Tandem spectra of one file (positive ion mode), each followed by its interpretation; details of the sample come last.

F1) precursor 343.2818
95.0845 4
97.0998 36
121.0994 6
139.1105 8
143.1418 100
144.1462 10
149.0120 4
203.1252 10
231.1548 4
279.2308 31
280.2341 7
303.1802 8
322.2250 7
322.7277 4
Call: Best ion formula, uncertain: C20H39O4+. This scan alone may not settle the call. (p = 0.81). It comes off at 6.4 min.
Chance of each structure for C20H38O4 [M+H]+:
- 0.25 MEDICA 16, CC(C)(CCCCCCCCCCC(C)(C)CC(=O)O)CC(=O)O
- 0.75 none of these

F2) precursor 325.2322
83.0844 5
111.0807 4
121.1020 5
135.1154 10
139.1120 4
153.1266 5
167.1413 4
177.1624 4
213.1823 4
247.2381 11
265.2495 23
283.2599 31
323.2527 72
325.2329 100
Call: Fragments with one fitting formula: 139.1120 C9H15O+, 111.0807 C7H11O+, 83.0844 C6H11+. It comes off at 6.4 min.

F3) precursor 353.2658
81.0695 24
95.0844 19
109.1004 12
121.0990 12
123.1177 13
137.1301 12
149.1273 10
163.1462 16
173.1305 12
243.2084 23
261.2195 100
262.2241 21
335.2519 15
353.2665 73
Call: Composition C21H37O4+; not identified further. This scan alone may not settle the call. (p = 0.96). It comes off at 6.4 min.

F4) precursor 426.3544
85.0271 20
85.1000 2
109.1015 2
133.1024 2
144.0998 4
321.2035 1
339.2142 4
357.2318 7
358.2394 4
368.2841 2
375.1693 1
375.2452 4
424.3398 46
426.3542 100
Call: Best ion formula, uncertain: C25H48NO4+. This scan alone may not settle the call. It comes off at 6.4 min.

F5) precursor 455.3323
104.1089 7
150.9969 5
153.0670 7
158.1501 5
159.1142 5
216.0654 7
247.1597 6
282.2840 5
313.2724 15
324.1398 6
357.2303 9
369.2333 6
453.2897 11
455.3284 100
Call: Unknown. It comes off at 6.4 min.

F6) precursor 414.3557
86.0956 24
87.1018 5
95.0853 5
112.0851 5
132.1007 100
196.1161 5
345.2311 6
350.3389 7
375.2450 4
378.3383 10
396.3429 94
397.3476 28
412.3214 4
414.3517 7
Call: Precursor loses H2O to 396.3429. Composition C24H48NO4+; not identified further. This scan alone may not settle the call. It comes off at 6.4 min.

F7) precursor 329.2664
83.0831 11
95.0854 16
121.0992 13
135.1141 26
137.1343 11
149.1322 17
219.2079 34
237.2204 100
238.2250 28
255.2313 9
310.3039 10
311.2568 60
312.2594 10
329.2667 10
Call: Composition C19H37O4+; not identified further. This scan alone may not settle the call. (p = 0.94). It comes off at 6.5 min.

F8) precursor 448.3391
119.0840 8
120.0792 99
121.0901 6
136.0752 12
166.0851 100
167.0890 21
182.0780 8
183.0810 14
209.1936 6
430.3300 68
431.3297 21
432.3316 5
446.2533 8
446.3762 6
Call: Composition C27H46NO4+; not identified further. This scan alone may not settle the call. (p = 0.94). It comes off at 6.5 min.

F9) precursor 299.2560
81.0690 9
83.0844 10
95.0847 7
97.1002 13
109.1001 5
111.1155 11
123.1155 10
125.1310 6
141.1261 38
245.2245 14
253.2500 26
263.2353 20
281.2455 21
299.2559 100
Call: Precursor loses H2O to 281.2455, 2 H2O to 263.2353, CH2O2 to 253.2500, 3 H2O to 245.2245. C18H35O3+; most likely C18H34O3 as [M+H]+. No structure assigned. Class: Fatty Acyls. (p = 0.89). It comes off at 6.5 min.
Chance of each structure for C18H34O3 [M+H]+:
- 0.26 10-Oxooctadecanoic acid, CCCCCCCCC(=O)CCCCCCCCC(=O)O
- 0.05 FA 18:1+1O, CCCCCCCCC1OC1CCCCCCCC(=O)O
- 0.69 none of these

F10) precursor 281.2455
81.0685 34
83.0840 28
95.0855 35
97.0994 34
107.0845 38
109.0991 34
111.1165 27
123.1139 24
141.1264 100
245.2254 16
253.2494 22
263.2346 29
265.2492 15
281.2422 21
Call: Precursor loses H2O to 263.2346, CO to 253.2494. Composition C18H33O2+; not identified further. This scan alone may not settle the call. (p = 0.96). It comes off at 6.5 min.

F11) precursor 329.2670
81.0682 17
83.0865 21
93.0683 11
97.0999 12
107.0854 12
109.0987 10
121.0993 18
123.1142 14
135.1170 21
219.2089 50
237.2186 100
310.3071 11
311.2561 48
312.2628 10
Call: Precursor loses H2O to 311.2561. Composition C19H37O4+; not identified further. This scan alone may not settle the call. It comes off at 6.5 min.

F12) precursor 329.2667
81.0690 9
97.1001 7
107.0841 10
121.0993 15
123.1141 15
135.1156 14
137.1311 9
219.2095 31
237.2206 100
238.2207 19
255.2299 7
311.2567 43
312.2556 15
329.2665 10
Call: Precursor loses H2O to 311.2567. Probably MG 16:1, C19H36O4, as [M+H]+. (p = 0.77). It comes off at 6.5 min.

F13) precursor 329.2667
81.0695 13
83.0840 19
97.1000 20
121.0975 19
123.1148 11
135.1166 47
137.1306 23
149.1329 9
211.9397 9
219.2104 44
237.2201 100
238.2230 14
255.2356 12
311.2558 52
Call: Precursor loses H2O to 311.2558. Probably MG 16:1, C19H36O4, as [M+H]+. (p = 0.74). It comes off at 6.6 min.

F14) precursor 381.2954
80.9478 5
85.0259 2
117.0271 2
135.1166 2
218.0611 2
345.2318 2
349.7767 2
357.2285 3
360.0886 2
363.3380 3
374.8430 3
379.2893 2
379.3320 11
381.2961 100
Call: Fragments with one fitting formula: 135.1166 C10H15+. It comes off at 6.6 min.

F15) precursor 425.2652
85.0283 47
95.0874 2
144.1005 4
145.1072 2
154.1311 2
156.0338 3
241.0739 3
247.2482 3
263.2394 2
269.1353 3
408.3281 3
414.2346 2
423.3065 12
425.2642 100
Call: Best ion formula, uncertain: C27H37O4+. This scan alone may not settle the call. (p = 0.75). It comes off at 6.6 min.

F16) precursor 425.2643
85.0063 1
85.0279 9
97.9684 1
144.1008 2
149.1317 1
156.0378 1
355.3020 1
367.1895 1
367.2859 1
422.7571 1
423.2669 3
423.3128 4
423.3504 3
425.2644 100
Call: Best ion formula, uncertain: C22H37N2O6+. This scan alone may not settle the call. It comes off at 6.6 min.

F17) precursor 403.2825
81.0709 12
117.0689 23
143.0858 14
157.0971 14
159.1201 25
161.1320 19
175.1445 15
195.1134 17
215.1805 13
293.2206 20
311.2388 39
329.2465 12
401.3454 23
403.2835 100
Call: Best ion formula, uncertain: C25H39O4+. This scan alone may not settle the call. It comes off at 6.6 min.

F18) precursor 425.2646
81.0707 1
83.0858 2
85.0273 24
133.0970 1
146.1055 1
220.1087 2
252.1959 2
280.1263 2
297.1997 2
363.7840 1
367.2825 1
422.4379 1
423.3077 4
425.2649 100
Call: Best ion formula, uncertain: C22H37N2O6+. This scan alone may not settle the call. (p = 0.78). It comes off at 6.6 min.

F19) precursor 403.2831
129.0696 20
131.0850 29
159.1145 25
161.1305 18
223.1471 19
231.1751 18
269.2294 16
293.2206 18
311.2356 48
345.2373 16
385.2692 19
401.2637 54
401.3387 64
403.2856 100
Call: Best ion formula, uncertain: C25H39O4+. Some main peaks are unassigned, so the spectrum may be mixed. It comes off at 6.6 min.

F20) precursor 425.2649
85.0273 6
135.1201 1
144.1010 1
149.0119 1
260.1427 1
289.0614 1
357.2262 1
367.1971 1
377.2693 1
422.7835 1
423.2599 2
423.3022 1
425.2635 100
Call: Probably MG 22:6, C25H38O4, as [M+Na]+. Another ion of the same compound would help confirm this. (p = 0.71). It comes off at 6.6 min.

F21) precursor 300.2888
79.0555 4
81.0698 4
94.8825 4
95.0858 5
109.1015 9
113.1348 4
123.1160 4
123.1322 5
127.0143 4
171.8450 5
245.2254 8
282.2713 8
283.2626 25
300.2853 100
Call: Precursor loses NH3 to 283.2626. Fragments with one fitting formula: 95.0858 C7H11+, 81.0698 C6H9+. It comes off at 6.6 min.

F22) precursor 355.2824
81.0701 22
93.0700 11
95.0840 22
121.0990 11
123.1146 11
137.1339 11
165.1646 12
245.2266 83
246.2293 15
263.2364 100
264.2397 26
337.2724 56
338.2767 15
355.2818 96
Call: Precursor loses H2O to 337.2724. Tentatively the lipid MG 18:2 (C21H38O4, [M+H]+). (p = 0.57). It comes off at 6.6 min.

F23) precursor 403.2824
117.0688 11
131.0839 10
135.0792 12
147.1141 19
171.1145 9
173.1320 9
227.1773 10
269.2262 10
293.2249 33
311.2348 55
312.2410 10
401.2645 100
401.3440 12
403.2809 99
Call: Best ion formula, uncertain: C25H39O4+. It comes off at 6.6 min.

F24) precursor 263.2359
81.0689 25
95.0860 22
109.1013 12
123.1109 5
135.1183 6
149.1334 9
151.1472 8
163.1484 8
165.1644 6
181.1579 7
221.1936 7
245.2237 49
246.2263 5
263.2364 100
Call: Precursor loses H2O to 245.2237. Composition C18H31O+; not identified further. This scan alone may not settle the call. It comes off at 6.7 min.

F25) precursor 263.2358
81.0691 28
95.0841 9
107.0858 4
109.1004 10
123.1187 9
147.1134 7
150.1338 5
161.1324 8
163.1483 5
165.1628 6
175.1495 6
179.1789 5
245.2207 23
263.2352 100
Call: Composition C18H31O+; not identified further. This scan alone may not settle the call. It comes off at 6.7 min.

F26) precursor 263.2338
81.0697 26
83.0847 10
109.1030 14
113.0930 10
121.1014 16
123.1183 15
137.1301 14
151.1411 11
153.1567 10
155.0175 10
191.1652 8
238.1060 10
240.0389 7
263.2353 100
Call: Fragments with one fitting formula: 83.0847 C6H11+. It comes off at 6.7 min.

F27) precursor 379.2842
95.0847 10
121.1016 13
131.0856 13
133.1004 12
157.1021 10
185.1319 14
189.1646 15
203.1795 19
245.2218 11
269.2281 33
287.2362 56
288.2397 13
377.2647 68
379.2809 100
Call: Composition C23H39O4+; not identified further. It comes off at 6.7 min.

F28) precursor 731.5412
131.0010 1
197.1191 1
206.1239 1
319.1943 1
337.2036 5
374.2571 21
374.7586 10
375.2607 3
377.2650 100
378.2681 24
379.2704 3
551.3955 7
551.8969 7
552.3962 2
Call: Composition C42H76NaO8+; not identified further. This scan alone may not settle the call. (p = 0.92). It comes off at 6.7 min.

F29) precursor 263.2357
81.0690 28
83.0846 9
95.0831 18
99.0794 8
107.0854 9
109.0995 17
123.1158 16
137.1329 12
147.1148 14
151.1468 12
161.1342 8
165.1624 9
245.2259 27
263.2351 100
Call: C18H31O+; most likely C18H32O2 as [M+H-H2O]+. No structure assigned. Class: Fatty Acyls. (p = 0.80). It comes off at 6.7 min.

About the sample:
Sample origin: Homo sapiens
Instrument: impact
Study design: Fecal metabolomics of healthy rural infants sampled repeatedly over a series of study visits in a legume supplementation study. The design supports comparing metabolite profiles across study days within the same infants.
Clinical group: healthy
Method: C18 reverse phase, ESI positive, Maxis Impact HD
Time: day 2
Material: feces
Extract: ethanol-water (9:1)
Dataset: Malawi Legume Study
